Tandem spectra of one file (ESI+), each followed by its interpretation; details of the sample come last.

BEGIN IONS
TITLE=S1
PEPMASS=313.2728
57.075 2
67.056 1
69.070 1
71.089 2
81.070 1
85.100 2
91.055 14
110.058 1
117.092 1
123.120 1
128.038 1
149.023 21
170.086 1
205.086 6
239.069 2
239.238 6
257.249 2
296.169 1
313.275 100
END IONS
The ion is C19H37O3+. Possibly formed in the source. RT 467 s.

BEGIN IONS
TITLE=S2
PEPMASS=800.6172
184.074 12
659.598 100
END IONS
The ion is C45H87NO8P+. RT 476 s.
Peak formulas, by exact mass: m/z 184.074 C5H15NO4P+; m/z 659.598 C43H79O4+

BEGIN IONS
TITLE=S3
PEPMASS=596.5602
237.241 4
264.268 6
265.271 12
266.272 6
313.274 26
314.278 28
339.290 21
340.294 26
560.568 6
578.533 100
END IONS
The ion is C37H74NO4+. Some main peaks are unassigned, so the spectrum may be mixed. RT 478 s.

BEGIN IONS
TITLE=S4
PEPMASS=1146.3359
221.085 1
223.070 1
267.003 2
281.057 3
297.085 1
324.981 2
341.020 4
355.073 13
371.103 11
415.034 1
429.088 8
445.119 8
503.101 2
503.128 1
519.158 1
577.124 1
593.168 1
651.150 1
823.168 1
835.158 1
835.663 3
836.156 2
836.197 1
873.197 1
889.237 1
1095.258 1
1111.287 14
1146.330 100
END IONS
Likely siloxane background ion. RT 484 s.

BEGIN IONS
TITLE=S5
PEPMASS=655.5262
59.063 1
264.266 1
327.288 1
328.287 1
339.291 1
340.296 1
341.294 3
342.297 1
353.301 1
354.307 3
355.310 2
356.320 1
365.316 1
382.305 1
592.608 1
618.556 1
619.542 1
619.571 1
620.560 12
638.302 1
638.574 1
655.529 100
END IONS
Tentative composition C40H72NaO5+. This ion alone may not settle the call. RT 493 s.

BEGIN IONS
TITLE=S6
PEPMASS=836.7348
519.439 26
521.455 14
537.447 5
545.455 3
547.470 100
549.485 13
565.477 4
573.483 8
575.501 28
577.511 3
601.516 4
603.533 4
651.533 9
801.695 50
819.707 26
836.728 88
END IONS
Tentative composition C51H98NO7+. RT 522 s.
Peak formulas, by exact mass: m/z 519.439 C33H59O4+; m/z 521.455 C33H61O4+; m/z 547.470 C35H63O4+; m/z 549.485 C35H65O4+; m/z 575.501 C37H67O4+; m/z 801.695 C51H93O6+ loss of H2O + NH3; m/z 819.707 C51H95O7+ loss of NH3; m/z 836.728 C51H98NO7+ precursor

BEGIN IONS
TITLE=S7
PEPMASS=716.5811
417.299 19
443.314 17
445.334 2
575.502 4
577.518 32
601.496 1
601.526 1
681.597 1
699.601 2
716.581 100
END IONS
Tentatively CCCCCCCCC=CCCCCCCCC(=O)OC(COC(=O)CCCCCCCCCCCCCCC)COC(=O)c1ccccc1 or a related isomer (C44H74O6, [M+NH4]+). RT 535 s.
Peak formulas, by exact mass: m/z 417.299 C26H41O4+; m/z 443.314 C28H43O4+; m/z 445.334 C28H45O4+; m/z 575.502 C37H67O4+; m/z 577.518 C37H69O4+; m/z 716.581 C44H78NO6+ precursor
Ranked candidates for C44H74O6 [M+NH4]+: CCCCCCCCC=CCCCCCCCC(=O)OC(COC(=O)CCCCCCCCCCCCCCC)COC(=O)c1ccccc1, p=30%; CCCCCCCCC=CCCCCCCCC(=O)OCC(COC(=O)c1ccccc1)OC(=O)CCCCCCCCCCCCCCC, p=24%; none of these, p=46%

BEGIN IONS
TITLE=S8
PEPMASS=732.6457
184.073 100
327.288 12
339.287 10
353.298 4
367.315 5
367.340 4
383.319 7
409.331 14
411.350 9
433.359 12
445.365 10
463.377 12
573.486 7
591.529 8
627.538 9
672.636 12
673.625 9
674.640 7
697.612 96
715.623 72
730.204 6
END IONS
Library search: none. Formula: undetermined. Losses from the precursor: NH3 to 715.623, H2O + NH3 to 697.612. RT 535 s.

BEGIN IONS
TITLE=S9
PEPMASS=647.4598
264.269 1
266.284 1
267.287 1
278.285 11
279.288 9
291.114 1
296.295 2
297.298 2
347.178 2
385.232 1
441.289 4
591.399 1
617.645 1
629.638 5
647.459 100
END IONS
Tentative composition C42H64O3P+. The call may need more than this one scan. RT 541 s.

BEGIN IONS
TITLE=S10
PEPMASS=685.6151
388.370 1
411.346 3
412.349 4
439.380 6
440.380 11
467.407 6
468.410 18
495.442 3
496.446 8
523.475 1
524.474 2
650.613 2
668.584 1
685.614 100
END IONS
Tentative composition C41H82NO6+. The selected precursor is its M+1 isotope peak. RT 545 s.

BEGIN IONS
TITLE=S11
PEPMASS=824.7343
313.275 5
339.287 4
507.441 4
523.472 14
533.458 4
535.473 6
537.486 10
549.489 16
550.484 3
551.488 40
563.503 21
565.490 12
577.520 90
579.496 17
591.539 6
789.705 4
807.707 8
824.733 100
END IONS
Tentative composition C50H98NO7+. Likely class: Glycerolipids. RT 550 s.
Peak formulas, by exact mass: m/z 313.275 C19H37O3+; m/z 507.441 C32H59O4+; m/z 523.472 C33H63O4+; m/z 535.473 C34H63O4+; m/z 537.486 C34H65O4+; m/z 549.489 C35H65O4+; m/z 563.503 C36H67O4+; m/z 577.520 C37H69O4+; m/z 579.496 C36H67O5+; m/z 591.539 C38H71O4+; m/z 807.707 C50H95O7+ loss of NH3; m/z 824.733 C50H98NO7+ precursor

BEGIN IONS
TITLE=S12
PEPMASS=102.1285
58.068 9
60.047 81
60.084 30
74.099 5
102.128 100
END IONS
Tentative composition C6H16N+. RT 551 s.

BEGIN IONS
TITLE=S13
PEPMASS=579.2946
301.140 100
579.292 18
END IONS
Tentative composition C32H44NaO8+. This scan alone may not settle the call. RT 552 s.
Peak formulas, by exact mass: m/z 301.140 C16H22NaO4+; m/z 579.292 C32H44NaO8+ precursor

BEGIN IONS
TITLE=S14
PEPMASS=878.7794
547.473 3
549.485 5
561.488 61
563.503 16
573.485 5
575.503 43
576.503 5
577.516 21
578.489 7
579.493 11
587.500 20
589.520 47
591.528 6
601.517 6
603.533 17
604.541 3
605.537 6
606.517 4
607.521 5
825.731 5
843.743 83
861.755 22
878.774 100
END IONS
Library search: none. Formula: undetermined. Losses from the precursor: NH3 to 861.755, H2O + NH3 to 843.743. RT 555 s.

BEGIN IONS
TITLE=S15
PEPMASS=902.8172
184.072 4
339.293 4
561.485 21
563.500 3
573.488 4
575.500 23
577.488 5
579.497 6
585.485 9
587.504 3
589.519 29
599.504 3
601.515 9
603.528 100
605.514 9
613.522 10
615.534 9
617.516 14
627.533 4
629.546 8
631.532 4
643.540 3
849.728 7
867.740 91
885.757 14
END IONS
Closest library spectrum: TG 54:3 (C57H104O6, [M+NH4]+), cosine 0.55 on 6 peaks; too weak to name it. Formula: undetermined. RT 556 s.

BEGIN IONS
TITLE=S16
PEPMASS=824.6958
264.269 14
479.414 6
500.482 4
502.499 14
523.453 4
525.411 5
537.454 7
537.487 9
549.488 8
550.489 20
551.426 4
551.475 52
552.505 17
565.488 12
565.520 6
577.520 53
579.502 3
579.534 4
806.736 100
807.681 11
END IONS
Tentative composition C49H94NO8+. The call may need more than this one scan. RT 561 s.

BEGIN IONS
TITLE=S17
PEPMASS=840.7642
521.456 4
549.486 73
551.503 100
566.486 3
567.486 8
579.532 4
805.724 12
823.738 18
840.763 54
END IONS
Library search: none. Formula: undetermined. Losses from the precursor: NH3 to 823.738, H2O + NH3 to 805.724. RT 563 s.

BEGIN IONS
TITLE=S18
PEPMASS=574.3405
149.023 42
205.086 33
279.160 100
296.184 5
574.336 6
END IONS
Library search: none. Ranked ion formulas (unconfirmed): C32H48NO8+ 0.10. RT 565 s.

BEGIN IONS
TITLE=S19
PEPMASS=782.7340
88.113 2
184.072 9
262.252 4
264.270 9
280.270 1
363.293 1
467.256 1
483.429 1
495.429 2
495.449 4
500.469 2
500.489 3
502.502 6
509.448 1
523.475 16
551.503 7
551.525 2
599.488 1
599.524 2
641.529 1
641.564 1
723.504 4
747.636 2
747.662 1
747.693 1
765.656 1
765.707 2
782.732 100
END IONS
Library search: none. Formula: undetermined. Losses from the precursor: NH3 to 765.707. By mass alone: 88.113 C5H14N+. RT 568 s.

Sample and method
Sample origin: Homo sapiens
Study design: Lipidomics of HuH-7_Lok liver cell lines with stable overexpression or shRNA knockdown of NAFLD-associated genes such as PNPLA3, GCKR, PPP1R3B and TM6SF2. All cells were loaded with oleate-BSA before collection. The design compares modified lines with vector or non-targeting controls.
Sample metadata: medium: delipidated serum DMEM; genotype: non-targeting shRNA control; dose: 200 µM oleate for 24 h; treatment: BSA-oleate; material: HuH-7_Lok liver cell line cells; strain: HuH-7_Lok
Study: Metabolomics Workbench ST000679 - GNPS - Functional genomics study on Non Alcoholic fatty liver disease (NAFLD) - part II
